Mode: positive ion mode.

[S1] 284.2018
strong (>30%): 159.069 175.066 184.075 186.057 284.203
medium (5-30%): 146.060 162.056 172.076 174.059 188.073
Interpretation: Reads as calcium adduct ion (CaC15H32O2+). Estimated probability 0.81. It comes off at 271 s.

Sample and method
Organism or sample type: Pseudomonas aeruginosa
Mass spectrometer: microTOF LC
Preparation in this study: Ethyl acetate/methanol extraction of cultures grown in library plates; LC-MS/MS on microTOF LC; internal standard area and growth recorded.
Strain: PA14
Genotype: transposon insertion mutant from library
Extract: ethyl acetate/methanol
Project: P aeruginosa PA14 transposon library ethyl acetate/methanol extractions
